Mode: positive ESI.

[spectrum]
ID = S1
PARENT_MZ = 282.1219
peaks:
81.0325=11%
85.0276=9% (C4H5O2+)
119.0393=9%
136.0616=100% (C5H6N5+)
143.9982=9%
145.9198=11%
149.0134=9%
153.0549=11% (C8H9O3+)
163.0558=7%
173.0325=10%
177.0110=8%
179.0835=8%
198.9621=8%
224.9895=11%
235.0874=7%
236.0953=16%
239.9977=12%
247.0863=9%
247.2351=7%
250.0993=17%
254.0564=10%
259.0040=8%
259.9938=8%
261.0412=9%
263.0199=7%
263.8807=12%
266.0973=16%
270.7839=9%
Result: Best ion formula, uncertain: C11H16N5O4+. A better scan would help confirm this. It comes off at 2.2 min.

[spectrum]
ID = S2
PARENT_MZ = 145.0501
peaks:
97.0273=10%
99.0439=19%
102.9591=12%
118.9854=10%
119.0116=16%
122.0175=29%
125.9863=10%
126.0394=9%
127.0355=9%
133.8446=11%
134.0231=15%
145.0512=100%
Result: The ion is C6H9O4+. It comes off at 2.2 min.

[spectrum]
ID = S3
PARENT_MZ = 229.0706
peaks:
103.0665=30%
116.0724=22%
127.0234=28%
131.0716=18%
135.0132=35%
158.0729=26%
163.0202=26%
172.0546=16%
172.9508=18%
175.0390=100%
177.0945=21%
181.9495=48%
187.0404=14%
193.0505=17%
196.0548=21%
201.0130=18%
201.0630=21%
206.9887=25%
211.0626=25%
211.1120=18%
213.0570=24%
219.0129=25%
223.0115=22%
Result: Mass differences fit 2 H2O to 193.0505, 3 H2O to 175.0390. It comes off at 2.2 min.

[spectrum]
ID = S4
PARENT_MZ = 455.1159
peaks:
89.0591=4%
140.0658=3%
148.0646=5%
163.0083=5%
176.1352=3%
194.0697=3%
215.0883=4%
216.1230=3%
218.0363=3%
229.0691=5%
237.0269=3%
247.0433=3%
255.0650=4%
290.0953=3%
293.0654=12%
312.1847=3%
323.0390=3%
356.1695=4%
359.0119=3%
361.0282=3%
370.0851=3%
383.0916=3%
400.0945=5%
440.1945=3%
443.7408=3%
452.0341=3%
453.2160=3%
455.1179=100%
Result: Best ion formula, uncertain: C18H24NaO12+. It comes off at 2.3 min.

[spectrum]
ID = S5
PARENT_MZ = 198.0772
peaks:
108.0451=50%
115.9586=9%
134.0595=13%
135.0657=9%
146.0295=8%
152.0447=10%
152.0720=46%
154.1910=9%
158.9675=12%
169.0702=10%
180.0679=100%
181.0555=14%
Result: Best ion formula, uncertain: C9H12NO4+. This ion alone may not settle the call. It comes off at 2.4 min.

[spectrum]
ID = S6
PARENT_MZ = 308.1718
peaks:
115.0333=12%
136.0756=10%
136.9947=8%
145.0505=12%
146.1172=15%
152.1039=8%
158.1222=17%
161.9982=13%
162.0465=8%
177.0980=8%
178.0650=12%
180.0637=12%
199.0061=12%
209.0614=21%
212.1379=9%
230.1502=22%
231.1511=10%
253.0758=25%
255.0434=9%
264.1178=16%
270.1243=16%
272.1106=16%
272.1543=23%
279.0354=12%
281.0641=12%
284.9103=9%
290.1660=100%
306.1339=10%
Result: Best ion formula, uncertain: C13H26NO7+. A better scan would help confirm this. Much of the strong signal is not assigned to this ion. It comes off at 2.4 min.

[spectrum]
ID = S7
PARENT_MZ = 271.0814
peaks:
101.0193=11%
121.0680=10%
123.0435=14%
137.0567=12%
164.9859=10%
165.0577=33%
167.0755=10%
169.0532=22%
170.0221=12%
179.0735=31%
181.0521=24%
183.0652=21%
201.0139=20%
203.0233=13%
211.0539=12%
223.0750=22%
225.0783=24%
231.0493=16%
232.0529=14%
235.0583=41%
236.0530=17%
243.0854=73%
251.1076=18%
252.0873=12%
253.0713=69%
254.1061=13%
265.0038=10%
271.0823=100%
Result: Best ion formula, uncertain: C12H15O7+. It comes off at 2.4 min.

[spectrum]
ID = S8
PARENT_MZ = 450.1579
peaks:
112.0588=9%
127.0393=12% (C6H7O3+)
131.0497=8% (C9H7O+)
141.0536=8%
141.0914=9% (C8H13O2+)
163.1107=7% (C11H15O+)
173.0442=7% (C7H9O5+)
193.0543=13%
200.0704=8% (C12H10NO2+)
201.0107=10%
207.0707=12%
213.0768=9% (C10H13O5+)
219.0813=8% (C16H11O+)
225.0739=7%
227.0370=9%
235.0575=13%
243.0936=13%
253.0690=41%
269.9782=10%
271.0804=100% (C12H15O7+)
272.0901=19%
337.0125=9%
359.0202=8%
361.0027=11%
370.9613=8%
382.0157=9%
422.0643=9%
447.1597=10%
Result: Best ion formula, uncertain: C18H28NO12+. A better scan would help confirm this. It comes off at 2.4 min.

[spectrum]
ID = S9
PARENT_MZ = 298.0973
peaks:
75.0257=4%
119.0354=8% (C5H3N4+)
124.0354=3%
135.8739=4%
136.0625=100% (C5H6N5+)
137.0623=14% (C5H13O2S+)
153.0419=3%
164.0559=5% (C6H6N5O+)
181.0104=3%
202.0407=4%
204.9786=4%
231.0665=3%
246.0751=4%
296.1790=3%
298.0959=15% (C11H16N5O3S+ precursor)
Result: Tentatively 5'-methylthioadenosine, CSCC1OC(n2cnc3c(N)ncnc32)C(O)C1O or a related isomer (C11H15N5O3S, [M+H]+). It comes off at 2.5 min.
Ranked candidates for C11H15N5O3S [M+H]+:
  5'-methylthioadenosine, CSCC1OC(n2cnc3c(N)ncnc32)C(O)C1O: 0.35
  something else: 0.65

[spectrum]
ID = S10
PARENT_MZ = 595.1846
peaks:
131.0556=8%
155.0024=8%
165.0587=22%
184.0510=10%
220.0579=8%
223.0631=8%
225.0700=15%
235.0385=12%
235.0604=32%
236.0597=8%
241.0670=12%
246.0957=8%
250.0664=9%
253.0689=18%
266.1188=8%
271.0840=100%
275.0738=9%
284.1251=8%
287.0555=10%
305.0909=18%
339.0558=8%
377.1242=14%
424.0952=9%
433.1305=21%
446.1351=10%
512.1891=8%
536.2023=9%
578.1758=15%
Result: Best ion formula, uncertain: C24H35O17+. A better scan would help confirm this. Much of the strong signal is not assigned to this ion. It comes off at 2.5 min.

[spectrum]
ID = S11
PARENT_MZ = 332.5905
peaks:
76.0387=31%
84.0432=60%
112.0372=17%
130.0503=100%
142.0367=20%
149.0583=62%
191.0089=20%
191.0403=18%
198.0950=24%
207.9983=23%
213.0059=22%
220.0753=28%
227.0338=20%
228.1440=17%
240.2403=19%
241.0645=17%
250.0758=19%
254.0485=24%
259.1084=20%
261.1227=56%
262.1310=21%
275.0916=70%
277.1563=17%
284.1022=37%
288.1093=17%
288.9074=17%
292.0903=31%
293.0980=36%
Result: Low-mass fragments fit 130.0503 C5H8NO3+, 76.0387 C2H6NO2+. It comes off at 2.6 min.

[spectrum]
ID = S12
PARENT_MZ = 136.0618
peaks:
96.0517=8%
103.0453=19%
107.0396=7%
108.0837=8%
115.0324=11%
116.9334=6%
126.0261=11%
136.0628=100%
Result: Best ion formula, uncertain: C5H6N5+. It comes off at 2.6 min.

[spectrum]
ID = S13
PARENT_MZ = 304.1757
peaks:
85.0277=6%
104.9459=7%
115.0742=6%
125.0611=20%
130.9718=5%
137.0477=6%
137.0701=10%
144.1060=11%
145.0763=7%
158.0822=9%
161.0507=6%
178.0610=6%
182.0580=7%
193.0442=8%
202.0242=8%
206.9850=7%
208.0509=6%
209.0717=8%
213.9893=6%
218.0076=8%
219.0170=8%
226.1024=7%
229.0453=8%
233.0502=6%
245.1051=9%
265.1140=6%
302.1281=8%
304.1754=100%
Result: The ion is C14H26NO6+. A better scan would help confirm this. It comes off at 2.6 min.

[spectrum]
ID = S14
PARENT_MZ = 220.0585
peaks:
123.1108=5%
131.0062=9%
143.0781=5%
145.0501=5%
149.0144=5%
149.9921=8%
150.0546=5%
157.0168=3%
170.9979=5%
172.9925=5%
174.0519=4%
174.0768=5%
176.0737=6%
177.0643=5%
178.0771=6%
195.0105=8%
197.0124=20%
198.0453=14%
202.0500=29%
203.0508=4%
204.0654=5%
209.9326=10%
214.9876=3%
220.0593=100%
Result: Best ion formula, uncertain: C9H11NNaO4+. A better scan would help confirm this. It comes off at 2.7 min.

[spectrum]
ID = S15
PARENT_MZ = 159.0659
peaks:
81.0320=12%
93.0203=14%
112.0302=10%
113.0569=13%
113.9686=7%
124.9941=10%
127.0392=100% (C6H7O3+ (loss of CH4O))
128.0444=8%
132.9612=5%
135.9472=13%
138.0348=10%
141.0535=41%
141.9478=7%
144.9613=8%
145.0493=46% (C6H9O4+ (loss of CH2))
157.0340=12%
159.0663=42% (C7H11O4+ precursor)
Result: Best ion formula, uncertain: C7H11O4+. A better scan would help confirm this. It comes off at 2.7 min.

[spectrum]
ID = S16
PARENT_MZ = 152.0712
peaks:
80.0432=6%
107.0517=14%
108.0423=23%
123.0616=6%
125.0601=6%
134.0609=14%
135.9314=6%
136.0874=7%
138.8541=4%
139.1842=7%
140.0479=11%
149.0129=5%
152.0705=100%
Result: C8H10NO2+; most likely C8H9NO2 as [M+H]+. No structure assigned. It comes off at 2.8 min.

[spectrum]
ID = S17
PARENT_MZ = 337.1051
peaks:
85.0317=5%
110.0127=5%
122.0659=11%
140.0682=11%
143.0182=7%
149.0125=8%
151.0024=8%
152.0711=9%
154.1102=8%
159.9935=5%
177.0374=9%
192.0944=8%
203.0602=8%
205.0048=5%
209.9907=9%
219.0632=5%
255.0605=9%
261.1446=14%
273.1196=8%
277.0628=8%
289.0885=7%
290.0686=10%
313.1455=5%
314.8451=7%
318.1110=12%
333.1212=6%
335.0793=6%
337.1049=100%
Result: The ion is C18H18NaO5+. This ion alone may not settle the call. It comes off at 2.8 min.

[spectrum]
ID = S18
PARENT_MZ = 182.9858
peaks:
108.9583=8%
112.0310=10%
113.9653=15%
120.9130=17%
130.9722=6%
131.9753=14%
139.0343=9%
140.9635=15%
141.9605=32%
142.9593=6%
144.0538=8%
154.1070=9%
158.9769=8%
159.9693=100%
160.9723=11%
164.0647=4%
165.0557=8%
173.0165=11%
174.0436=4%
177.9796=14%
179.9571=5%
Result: Likely inorganic or metal-containing ion. It comes off at 3.0 min.

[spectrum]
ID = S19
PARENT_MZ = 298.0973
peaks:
75.0262=6% (C3H7S+)
125.0628=8%
136.0613=100% (C5H6N5+ protonated adenine)
136.1139=7%
137.0555=8%
148.0450=5%
155.0770=5%
162.9980=6%
163.0277=9%
164.0939=10% (C7H10N5+)
174.9859=8%
175.0347=5%
176.0454=7% (C8H6N3O2+)
179.0599=5% (C4H11N4O2S+)
205.0594=8%
214.0160=7%
218.0667=8% (C9H8N5O2+ (loss of C2H8OS))
225.0322=4% (C9H9N2O3S+ (loss of C2H7N3))
226.0759=6% (C8H12N5OS+ (loss of C3H4O2))
226.1274=8%
231.1017=4%
234.0868=6% (C11H12N3O3+ (loss of H4N2S))
256.9785=5%
257.2320=7%
264.1064=5%
270.1297=4%
280.0482=4%
296.1012=5%
Result: [M+H]+ of C11H15N5O3S, probably 5'-methylthioadenosine, CSCC1OC(n2cnc3c(N)ncnc32)C(O)C1O. It comes off at 3.1 min.
Ranked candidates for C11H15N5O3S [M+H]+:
  5'-methylthioadenosine, CSCC1OC(n2cnc3c(N)ncnc32)C(O)C1O: 0.77
  something else: 0.23

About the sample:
Organism or sample type: Mus musculus
Acquired on: maXis
Material: liver
Treatment: saline, no Streptococcus
Project: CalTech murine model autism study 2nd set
